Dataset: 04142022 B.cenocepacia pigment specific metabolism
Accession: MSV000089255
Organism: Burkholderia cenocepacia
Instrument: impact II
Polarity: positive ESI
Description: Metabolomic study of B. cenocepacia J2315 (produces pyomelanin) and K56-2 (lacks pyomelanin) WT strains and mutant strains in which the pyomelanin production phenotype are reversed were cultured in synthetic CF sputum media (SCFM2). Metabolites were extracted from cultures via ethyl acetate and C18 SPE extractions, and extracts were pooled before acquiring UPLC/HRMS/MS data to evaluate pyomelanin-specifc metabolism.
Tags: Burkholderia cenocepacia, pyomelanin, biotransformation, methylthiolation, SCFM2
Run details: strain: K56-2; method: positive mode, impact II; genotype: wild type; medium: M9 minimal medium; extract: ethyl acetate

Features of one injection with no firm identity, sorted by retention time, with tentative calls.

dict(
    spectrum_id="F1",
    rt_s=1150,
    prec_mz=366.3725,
    msms=[(366.3725, 100, "C24H48NO+ precursor"), (83.0856, 21, "C6H11+"), (349.3461, 19, "C24H45O+ loss of NH3"), (97.1008, 18, "C7H13+"), (95.0853, 11, "C7H11+"), (81.0696, 9, "C6H9+"), (69.0698, 9, "C5H9+"), (100.0758, 8, "C5H10NO+"), (114.0912, 8, "C6H12NO+"), (97.0645, 7, "C6H9O+")]
)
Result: Likely formula C24H47NO ([M+H]+, ion C24H48NO+). Class: Fatty Acyls.

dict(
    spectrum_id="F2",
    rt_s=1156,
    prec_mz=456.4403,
    msms=[(438.4301, 100, "C28H56NO2+ loss of H2O"), (456.4403, 38, "C28H58NO3+ precursor"), (378.4095, 37, "C26H52N+ loss of C2H6O3"), (439.4333, 34), (95.0854, 18, "C7H11+"), (396.4203, 17, "C26H54NO+ loss of C2H4O2"), (81.0698, 14, "C6H9+"), (379.4124, 11), (420.4202, 9, "C28H54NO+ loss of 2 H2O"), (109.1010, 8, "C8H13+")]
)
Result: Likely the lipid Cer 28:0;O2 (C28H57NO3, [M+H]+).

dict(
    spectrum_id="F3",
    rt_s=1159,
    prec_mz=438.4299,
    msms=[(438.4309, 100, "C28H56NO2+ precursor"), (81.0695, 20, "C6H9+"), (95.0849, 19, "C7H11+"), (378.4093, 13, "C26H52N+ loss of C2H4O2"), (109.1005, 10, "C8H13+"), (396.4209, 8, "C26H54NO+ loss of C2H2O"), (67.0539, 8, "C5H7+"), (97.1010, 5, "C7H13+"), (83.0858, 5, "C6H11+"), (420.4251, 5)]
)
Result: A weak lead: Cer 28:0;O2, C28H57NO3, [M+H-H2O]+. This ion alone may not settle the call.

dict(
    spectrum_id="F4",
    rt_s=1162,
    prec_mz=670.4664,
    msms=[(119.0850, 100, "C9H11+"), (653.4410, 23, "C40H61O7+ loss of NH3"), (120.0885, 10), (654.4403, 9, "C39H60NO7+ loss of CH4"), (129.0544, 5, "C6H9O3+"), (111.0440, 4), (91.0538, 4), (133.0640, 3)]
)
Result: Best ion formula, uncertain: C40H64NO7+.

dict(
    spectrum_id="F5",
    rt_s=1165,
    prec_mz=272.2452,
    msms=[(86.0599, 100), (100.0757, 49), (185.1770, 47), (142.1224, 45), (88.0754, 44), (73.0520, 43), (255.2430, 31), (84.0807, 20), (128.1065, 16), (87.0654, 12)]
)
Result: Not annotated.

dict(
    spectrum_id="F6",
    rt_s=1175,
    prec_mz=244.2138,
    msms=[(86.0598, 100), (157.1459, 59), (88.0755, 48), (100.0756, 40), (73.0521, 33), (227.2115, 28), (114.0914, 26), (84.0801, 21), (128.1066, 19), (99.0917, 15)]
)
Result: Fragments with one fitting formula: 99.0917 C5H11N2+. Ranked ion formulas (unconfirmed): C11H26N5O+, score 0.30.

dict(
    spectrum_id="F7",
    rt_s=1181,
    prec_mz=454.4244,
    msms=[(394.4041, 100, "C26H52NO+ loss of C2H4O2"), (436.4145, 34, "C28H54NO2+ loss of H2O"), (395.4074, 33), (86.0598, 16, "C4H8NO+"), (437.4178, 12), (366.4093, 9, "C25H52N+ loss of C3H4O3"), (454.4251, 8, "C28H56NO3+ precursor"), (396.4110, 6), (376.3940, 5, "C26H50N+ loss of C2H6O3"), (382.4046, 4)]
)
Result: Likely formula C28H55NO3 ([M+H]+, ion C28H56NO3+).
Structure candidates for C28H55NO3 [M+H]+, most likely first: CCCCCCCCCCCCCCCCCCCCCCCC(=O)C(CO)NC(C)=O (in silico), p=0.12; something else, p=0.88

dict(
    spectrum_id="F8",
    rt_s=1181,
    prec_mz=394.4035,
    msms=[(394.4039, 100, "C26H52NO+ precursor"), (86.0598, 26, "C4H8NO+"), (366.4100, 9, "C25H52N+ loss of CO")]
)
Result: Likely formula C26H51NO ([M+H]+, ion C26H52NO+).
Structure candidates for C26H51NO [M+H]+, most likely first: 1-docosylpyrrolidin-2-one, CCCCCCCCCCCCCCCCCCCCCCN1CCCC1=O, p=0.48; something else, p=0.52

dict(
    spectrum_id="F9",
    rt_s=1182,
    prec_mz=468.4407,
    msms=[(212.2007, 100, "C13H26NO+"), (230.2113, 53, "C13H28NO2+"), (127.1116, 31, "C8H15O+"), (144.1383, 21, "C8H18NO+"), (86.0961, 19, "C5H12N+"), (213.2038, 18), (104.1066, 10, "C5H14NO+"), (231.2144, 10), (468.4399, 9, "C29H58NO3+ precursor"), (406.4443, 8)]
)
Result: [M+H]+ of C29H57NO3; a weak lead is 2-(hexadecanoylamino)ethyl undecanoate, CCCCCCCCCCCCCCCC(=O)NCCOC(=O)CCCCCCCCCC or something close to it. Class: Fatty Acyls.

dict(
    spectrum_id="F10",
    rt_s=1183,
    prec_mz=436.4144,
    msms=[(394.4047, 100, "C26H52NO+ loss of C2H2O"), (395.4080, 32), (436.4145, 28, "C28H54NO2+ precursor"), (86.0600, 28, "C4H8NO+"), (366.4107, 9, "C25H52N+ loss of C3H2O2"), (396.4106, 6), (376.3953, 6, "C26H50N+ loss of C2H4O2")]
)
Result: Best ion formula, uncertain: C28H54NO2+. This ion alone may not settle the call.

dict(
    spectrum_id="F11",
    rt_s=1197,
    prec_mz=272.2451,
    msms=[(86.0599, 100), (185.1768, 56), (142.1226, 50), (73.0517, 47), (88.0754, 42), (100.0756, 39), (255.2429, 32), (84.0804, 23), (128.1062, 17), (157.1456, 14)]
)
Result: No confident match or formula.

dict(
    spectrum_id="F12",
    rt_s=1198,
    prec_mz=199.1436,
    msms=[(199.1441, 100, "C10H19N2O2+ precursor"), (123.0917, 15, "C7H11N2+ loss of C3H8O2"), (95.0606, 9, "C5H7N2+ loss of C5H12O2"), (140.0941, 8), (163.1228, 8, "C10H15N2+ loss of 2 H2O"), (139.0867, 7, "C7H11N2O+ loss of C3H8O"), (127.0871, 7, "C6H11N2O+ loss of C4H8O"), (197.1276, 6), (157.0964, 5, "C7H13N2O2+ loss of C3H6"), (137.1071, 5, "C8H13N2+ loss of C2H6O2")]
)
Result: Best ion formula, uncertain: C10H19N2O2+.

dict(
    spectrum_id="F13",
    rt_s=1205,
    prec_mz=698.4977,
    msms=[(119.0853, 100, "C9H11+"), (681.4728, 21, "C42H65O7+ loss of NH3"), (682.4738, 10), (120.0884, 9), (129.0545, 4, "C6H9O3+"), (135.0807, 3)]
)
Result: Likely formula C42H64O7 ([M+NH4]+, ion C42H68NO7+).
Structure candidates for C42H64O7 [M+NH4]+, most likely first: CCCCCCCCCCCCCCCCCC(=O)OCC(O)C1OC(c2ccc(C)c(C)c2)OC2COC(c3ccc(C)c(C)c3)OC21, p=0.33; something else, p=0.67

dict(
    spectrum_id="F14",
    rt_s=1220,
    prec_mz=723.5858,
    msms=[(112.0754, 100, "C6H10NO+"), (175.1072, 88, "C7H15N2O3+"), (723.5855, 35, "C42H79N2O7+ precursor"), (411.3202, 35, "C23H43N2O4+"), (70.0649, 27, "C4H8N+"), (129.1016, 15, "C6H13N2O+"), (115.0866, 12, "C5H11N2O+"), (412.3236, 11), (176.1100, 10), (113.0787, 10)]
)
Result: Best ion formula, uncertain: C42H79N2O7+.

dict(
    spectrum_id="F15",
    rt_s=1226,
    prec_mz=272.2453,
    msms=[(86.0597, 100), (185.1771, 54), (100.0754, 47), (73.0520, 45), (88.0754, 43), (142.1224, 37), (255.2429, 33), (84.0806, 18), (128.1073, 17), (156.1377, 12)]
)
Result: Not annotated.

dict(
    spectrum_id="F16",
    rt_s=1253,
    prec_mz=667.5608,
    msms=[(115.0864, 100, "C5H11N2O+"), (667.5612, 43, "C39H75N2O6+ precursor"), (70.0648, 26, "C4H8N+"), (116.0703, 26, "C5H10NO2+"), (352.2852, 15, "C21H38NO3+"), (665.5823, 10), (116.0875, 9), (133.0970, 9, "C5H13N2O2+"), (351.3004, 7, "C21H39N2O2+"), (159.0762, 6, "C6H11N2O3+")]
)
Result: Likely formula C39H74N2O6 ([M+H]+, ion C39H75N2O6+). Class: Carboxylic acids and derivatives.
Structure candidates for C39H74N2O6 [M+H]+, most likely first: CCCCCCC=CCCCCCCCC(O)CC(=O)OC(CCCCCCCCCCCCC)CC(=O)NC(CCCN)C(=O)O (in silico), p=0.11; something else, p=0.89

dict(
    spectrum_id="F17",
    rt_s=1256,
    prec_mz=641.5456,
    msms=[(115.0863, 100, "C5H11N2O+"), (641.5452, 49, "C37H73N2O6+ precursor"), (70.0648, 28, "C4H8N+"), (116.0703, 27, "C5H10NO2+"), (352.2848, 15, "C21H38NO3+"), (116.0867, 9), (133.0968, 9, "C5H13N2O2+"), (351.3003, 6, "C21H39N2O2+"), (159.0761, 5, "C6H11N2O3+"), (333.2896, 4, "C21H37N2O+")]
)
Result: Likely formula C37H72N2O6 ([M+H]+, ion C37H73N2O6+).

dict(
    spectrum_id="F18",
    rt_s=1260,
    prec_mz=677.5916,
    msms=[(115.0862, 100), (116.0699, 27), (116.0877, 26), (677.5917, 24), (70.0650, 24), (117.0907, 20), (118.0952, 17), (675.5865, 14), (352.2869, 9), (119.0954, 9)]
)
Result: Fragments with one fitting formula: 116.0699 C5H10NO2+, 115.0862 C5H11N2O+, 70.0650 C4H8N+. Often a marker: 70.0650 (proline immonium); isomers are possible.

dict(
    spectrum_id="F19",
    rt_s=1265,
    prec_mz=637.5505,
    msms=[(115.0863, 100, "C5H11N2O+"), (637.5515, 38, "C38H73N2O5+ precursor"), (70.0646, 26, "C4H8N+"), (116.0708, 25, "C5H10NO2+"), (352.2847, 13, "C21H38NO3+"), (133.0967, 6, "C5H13N2O2+"), (351.3015, 6, "C21H39N2O2+"), (324.2563, 5), (97.1004, 4, "C7H13+"), (159.0762, 3)]
)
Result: Likely formula C38H72N2O5 ([M+H]+, ion C38H73N2O5+). Class: Carboxylic acids and derivatives.
Structure candidates for C38H72N2O5 [M+H]+, most likely first: CCCCCCCCC=CCCCCCCCC(=O)OC(CCCCCCC)CCCCCCC(=O)NC(CCCN)C(=O)O, p=0.12; CCCCCCC=CCCCCCCCC(=O)OC(CCCCCCCC)CCCCCCCC(=O)NC(CCCN)C(=O)O, p=0.04; CCCCCCCCC=CCCCCCCCC(=O)OC(CCCCCCCCCCCC)CC(=O)NC(CCCN)C(=O)O (in silico), p=0.04; CCCCCCCCC=CCCCCCCCCCC(=O)OC(CCCCCC)CCCCCC(=O)NC(CCCN)C(=O)O, p=0.03; something else, p=0.77

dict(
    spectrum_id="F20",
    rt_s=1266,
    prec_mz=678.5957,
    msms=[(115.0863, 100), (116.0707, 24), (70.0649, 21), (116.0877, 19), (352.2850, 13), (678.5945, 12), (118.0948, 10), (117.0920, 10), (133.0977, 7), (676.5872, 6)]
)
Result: Fragments with one fitting formula: 117.0920 C6H13O2+, 116.0707 C5H10NO2+, 115.0863 C5H11N2O+, 70.0649 C4H8N+. Often a marker: 70.0649 (proline immonium); isomers are possible.

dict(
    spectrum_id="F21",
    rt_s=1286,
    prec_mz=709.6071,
    msms=[(115.0868, 100, "C5H11N2O+"), (70.0650, 34, "C4H8N+"), (116.0702, 26, "C5H10NO2+"), (380.3169, 16, "C23H42NO3+"), (133.0972, 10, "C5H13N2O2+"), (116.0884, 9), (709.6075, 9, "C42H81N2O6+ precursor"), (379.3316, 8, "C23H43N2O2+"), (159.0762, 6, "C6H11N2O3+"), (397.3423, 5, "C23H45N2O3+")]
)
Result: Best ion formula, uncertain: C42H81N2O6+.
Structure candidates for C42H80N2O6 [M+H]+, most likely first: CCCCCCCCCCCCCCCC(CC(=O)NC(CCCN)C(=O)O)OC(=O)CC(O)CCCCCCCC1CC1CCCCCC, p=0.44; something else, p=0.56

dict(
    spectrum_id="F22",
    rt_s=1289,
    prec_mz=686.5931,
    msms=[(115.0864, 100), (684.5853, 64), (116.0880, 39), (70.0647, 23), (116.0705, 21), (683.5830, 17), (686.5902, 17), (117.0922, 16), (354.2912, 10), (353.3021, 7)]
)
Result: Fragments with one fitting formula: 116.0705 C5H10NO2+, 115.0864 C5H11N2O+, 70.0647 C4H8N+. Often a marker: 70.0647 (proline immonium); isomers are possible.

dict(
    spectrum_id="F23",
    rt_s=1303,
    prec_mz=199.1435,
    msms=[(199.1439, 100, "C10H19N2O2+ precursor"), (123.0916, 10, "C7H11N2+ loss of C3H8O2"), (163.1226, 8, "C10H15N2+ loss of 2 H2O"), (197.1281, 7), (95.0604, 6, "C5H7N2+ loss of C5H12O2"), (157.0965, 5, "C7H13N2O2+ loss of C3H6"), (139.0865, 5, "C7H11N2O+ loss of C3H8O"), (131.0811, 4, "C5H11N2O2+ loss of C5H8"), (140.0946, 4), (127.0867, 4, "C6H11N2O+ loss of C4H8O")]
)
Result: Likely formula C10H18N2O2 ([M+H]+, ion C10H19N2O2+).
Structure candidates for C10H18N2O2 [M+H]+, most likely first: Cc1c(C(C)C)n(O)c(C(C)C)[n+]1[O-], p=0.07; CC1CC(=NO)C(C(C)C)CC1=NO, p=0.04; something else, p=0.89

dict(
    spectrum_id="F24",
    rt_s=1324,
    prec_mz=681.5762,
    msms=[(115.0863, 100, "C5H11N2O+"), (681.5762, 47, "C40H77N2O6+ precursor"), (70.0648, 25, "C4H8N+"), (116.0703, 24, "C5H10NO2+"), (352.2845, 17, "C21H38NO3+"), (116.0870, 9), (351.3007, 9, "C21H39N2O2+"), (133.0969, 8, "C5H13N2O2+"), (369.3112, 6, "C21H41N2O3+"), (333.2898, 6, "C21H37N2O+")]
)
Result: [M+H]+ of C40H76N2O6; a weak lead is CCCCCCCCCCCCCC(CC(=O)NC(CCCN)C(=O)O)OC(=O)CC(O)CCCCCCCC1CC1CCCCCC or something close to it. Class: Carboxylic acids and derivatives.
Structure candidates for C40H76N2O6 [M+H]+, most likely first: CCCCCCCCCCCCCC(CC(=O)NC(CCCN)C(=O)O)OC(=O)C(O)CCCCCCCCC1CC1CCCCCC, p=0.30; CCCCCCCCCCCCCC(CC(=O)NC(CCCN)C(=O)O)OC(=O)CC(O)CCCCCCCC1CC1CCCCCC, p=0.30; something else, p=0.40

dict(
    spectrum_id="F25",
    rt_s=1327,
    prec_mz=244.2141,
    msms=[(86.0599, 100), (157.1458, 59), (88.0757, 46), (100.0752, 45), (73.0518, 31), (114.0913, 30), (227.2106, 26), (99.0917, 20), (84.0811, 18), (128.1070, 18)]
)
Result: Fragments with one fitting formula: 99.0917 C5H11N2+. Ranked ion formulas (unconfirmed): C11H26N5O+, score 0.21.

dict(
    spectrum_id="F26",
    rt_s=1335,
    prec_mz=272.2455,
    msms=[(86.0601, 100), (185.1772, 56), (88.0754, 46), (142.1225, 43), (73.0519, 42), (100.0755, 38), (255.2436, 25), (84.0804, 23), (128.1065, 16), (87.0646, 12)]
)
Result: No confident match or formula.

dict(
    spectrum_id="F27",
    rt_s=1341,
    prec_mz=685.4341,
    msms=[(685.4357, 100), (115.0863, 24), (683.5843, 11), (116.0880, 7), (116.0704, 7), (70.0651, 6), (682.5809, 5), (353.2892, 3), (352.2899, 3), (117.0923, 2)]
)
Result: Fragments with one fitting formula: 116.0704 C5H10NO2+, 115.0863 C5H11N2O+, 70.0651 C4H8N+. Often a marker: 70.0651 (proline immonium); isomers are possible.

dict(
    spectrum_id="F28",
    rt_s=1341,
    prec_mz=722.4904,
    msms=[(663.4512, 100, "C42H64O4P+ loss of C2H5NO"), (495.2657, 81, "C30H40O4P+"), (664.4561, 43), (551.3287, 39, "C34H48O4P+ loss of C10H21NO"), (496.2696, 24), (439.2037, 21, "C26H32O4P+"), (685.4347, 16), (552.3328, 12), (607.3911, 11, "C38H56O4P+ loss of C6H13NO"), (665.4584, 8)]
)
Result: Best ion formula, uncertain: C44H69NO5P+.

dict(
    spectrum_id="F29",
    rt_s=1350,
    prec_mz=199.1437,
    msms=[(199.1436, 100, "C10H19N2O2+ precursor"), (123.0918, 16, "C7H11N2+ loss of C3H8O2"), (95.0604, 12, "C5H7N2+ loss of C5H12O2"), (163.1230, 11, "C10H15N2+ loss of 2 H2O"), (140.0945, 8), (139.0859, 8, "C7H11N2O+ loss of C3H8O"), (197.1280, 6), (127.0869, 6, "C6H11N2O+ loss of C4H8O"), (157.0973, 5, "C7H13N2O2+ loss of C3H6"), (94.0652, 5, "C6H8N+ loss of C4H11NO2")]
)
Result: Best ion formula, uncertain: C10H19N2O2+.

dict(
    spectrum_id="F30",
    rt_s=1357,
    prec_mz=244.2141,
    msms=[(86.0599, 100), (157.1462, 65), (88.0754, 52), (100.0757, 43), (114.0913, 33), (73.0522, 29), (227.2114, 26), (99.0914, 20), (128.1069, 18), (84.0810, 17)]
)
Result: Fragments with one fitting formula: 99.0914 C5H11N2+. Ranked ion formulas (unconfirmed): C11H26N5O+, score 0.21.

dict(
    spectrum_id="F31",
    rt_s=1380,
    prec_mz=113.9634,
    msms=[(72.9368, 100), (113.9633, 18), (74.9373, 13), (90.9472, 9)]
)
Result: Reads as inorganic or metal-containing ion.
